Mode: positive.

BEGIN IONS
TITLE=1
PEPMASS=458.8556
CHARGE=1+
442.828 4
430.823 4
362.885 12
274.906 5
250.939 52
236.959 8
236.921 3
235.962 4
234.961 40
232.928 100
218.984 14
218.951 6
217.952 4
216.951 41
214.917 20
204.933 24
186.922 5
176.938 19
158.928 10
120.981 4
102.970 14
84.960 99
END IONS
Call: Likely inorganic or metal-containing ion. (p = 0.80). Observed at 35 s.

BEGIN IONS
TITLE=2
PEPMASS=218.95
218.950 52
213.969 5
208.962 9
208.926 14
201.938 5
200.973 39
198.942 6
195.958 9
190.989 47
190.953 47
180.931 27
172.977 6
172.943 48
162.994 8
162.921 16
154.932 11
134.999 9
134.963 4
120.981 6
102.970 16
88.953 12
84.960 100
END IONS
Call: Likely inorganic or metal-containing ion. (p = 0.80). Observed at 34 s.

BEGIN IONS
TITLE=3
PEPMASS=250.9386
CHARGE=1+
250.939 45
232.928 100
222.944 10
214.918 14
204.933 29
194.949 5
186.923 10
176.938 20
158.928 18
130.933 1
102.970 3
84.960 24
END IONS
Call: Likely inorganic or metal-containing ion. (p = 0.80). Observed at 33 s.

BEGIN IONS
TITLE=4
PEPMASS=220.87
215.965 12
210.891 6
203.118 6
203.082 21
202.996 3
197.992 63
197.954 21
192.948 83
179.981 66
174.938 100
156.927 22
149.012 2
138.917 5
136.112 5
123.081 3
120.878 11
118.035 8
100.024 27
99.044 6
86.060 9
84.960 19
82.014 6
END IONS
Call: Likely inorganic or metal-containing ion. This scan alone may not settle the call. (p = 0.78). Observed at 44 s.

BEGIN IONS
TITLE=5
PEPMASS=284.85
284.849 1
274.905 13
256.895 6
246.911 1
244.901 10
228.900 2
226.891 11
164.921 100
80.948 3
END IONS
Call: Likely inorganic or metal-containing ion. (p = 0.80). Observed at 38 s.

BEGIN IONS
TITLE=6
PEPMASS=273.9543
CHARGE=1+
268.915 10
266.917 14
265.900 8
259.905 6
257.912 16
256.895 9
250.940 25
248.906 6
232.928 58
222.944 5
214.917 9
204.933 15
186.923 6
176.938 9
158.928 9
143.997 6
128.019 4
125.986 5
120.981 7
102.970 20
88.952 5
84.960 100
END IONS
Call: Likely inorganic or metal-containing ion. (p = 0.80). Observed at 35 s.

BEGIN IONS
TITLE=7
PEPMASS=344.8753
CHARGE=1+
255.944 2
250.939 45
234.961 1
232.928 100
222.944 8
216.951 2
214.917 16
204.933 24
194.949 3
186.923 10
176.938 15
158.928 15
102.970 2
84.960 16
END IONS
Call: Likely inorganic or metal-containing ion. (p = 0.80). Observed at 33 s.

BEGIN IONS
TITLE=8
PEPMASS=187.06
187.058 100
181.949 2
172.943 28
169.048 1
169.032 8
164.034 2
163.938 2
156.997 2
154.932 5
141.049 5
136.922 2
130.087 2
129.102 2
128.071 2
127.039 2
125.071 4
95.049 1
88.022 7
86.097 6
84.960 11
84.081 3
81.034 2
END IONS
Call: Low-mass fragments fit 127.039 C6H7O3+, 95.049 C6H7O+, 81.034 C5H5O+. Observed at 41 s.

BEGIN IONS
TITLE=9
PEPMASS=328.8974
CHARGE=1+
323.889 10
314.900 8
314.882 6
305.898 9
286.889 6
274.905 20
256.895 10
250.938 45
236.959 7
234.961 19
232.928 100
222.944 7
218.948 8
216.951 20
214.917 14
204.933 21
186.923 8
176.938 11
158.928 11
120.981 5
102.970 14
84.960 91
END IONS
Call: Likely inorganic or metal-containing ion. (p = 0.80). Observed at 34 s.

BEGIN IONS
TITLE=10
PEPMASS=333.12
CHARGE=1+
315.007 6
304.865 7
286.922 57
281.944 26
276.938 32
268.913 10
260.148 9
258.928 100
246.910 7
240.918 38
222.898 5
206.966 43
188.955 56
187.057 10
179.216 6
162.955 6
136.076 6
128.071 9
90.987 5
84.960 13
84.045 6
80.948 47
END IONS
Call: Low-mass fragments fit 136.076 C8H10NO+, 128.071 C6H10NO2+, 84.045 C4H6NO+. Observed at 43 s.

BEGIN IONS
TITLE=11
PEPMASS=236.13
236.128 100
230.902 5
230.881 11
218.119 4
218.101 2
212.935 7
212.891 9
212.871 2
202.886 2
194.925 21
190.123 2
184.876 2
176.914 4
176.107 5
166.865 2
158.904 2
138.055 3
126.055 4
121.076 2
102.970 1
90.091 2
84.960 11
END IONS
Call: Low-mass fragments fit 138.055 C7H8NO2+, 126.055 C6H8NO2+, 90.091 C4H12NO+. Observed at 42 s.

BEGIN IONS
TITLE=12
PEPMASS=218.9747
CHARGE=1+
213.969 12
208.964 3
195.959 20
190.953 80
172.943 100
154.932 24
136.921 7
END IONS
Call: Likely inorganic or metal-containing ion. (p = 0.80). Observed at 38 s.

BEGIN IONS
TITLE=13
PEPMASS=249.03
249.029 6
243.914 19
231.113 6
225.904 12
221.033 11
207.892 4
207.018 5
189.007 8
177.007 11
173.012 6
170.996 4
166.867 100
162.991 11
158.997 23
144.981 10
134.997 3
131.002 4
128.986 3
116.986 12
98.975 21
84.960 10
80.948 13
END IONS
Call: Reads as calcium adduct ion (CaC7H13O7+). (p = 0.73). Observed at 42 s.

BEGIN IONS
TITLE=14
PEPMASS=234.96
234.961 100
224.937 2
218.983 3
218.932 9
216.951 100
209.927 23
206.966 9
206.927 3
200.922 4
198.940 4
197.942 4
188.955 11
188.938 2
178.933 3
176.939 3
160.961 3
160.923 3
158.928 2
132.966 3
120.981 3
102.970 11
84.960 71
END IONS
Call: Likely inorganic or metal-containing ion. (p = 0.80). Observed at 34 s.

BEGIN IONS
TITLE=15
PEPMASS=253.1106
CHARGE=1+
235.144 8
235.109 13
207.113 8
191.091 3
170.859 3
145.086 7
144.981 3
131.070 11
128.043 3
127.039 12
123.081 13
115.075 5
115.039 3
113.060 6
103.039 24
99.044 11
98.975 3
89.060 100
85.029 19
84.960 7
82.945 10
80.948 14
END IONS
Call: Low-mass fragments fit 131.070 C6H11O3+, 123.081 C8H11O+, 103.039 C4H7O3+, 89.060 C4H9O2+. Observed at 42 s.

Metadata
Source given for the study: environmental samples
Acquired on: Q Exactive
Preparation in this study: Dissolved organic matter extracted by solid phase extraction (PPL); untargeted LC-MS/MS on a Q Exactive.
Extract: solid phase extraction PPL
Material: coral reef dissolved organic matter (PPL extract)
Setting: coral reef incubation experiment
Dataset: Coral reef DOM - REACTOME Hawaii 2017
MassIVE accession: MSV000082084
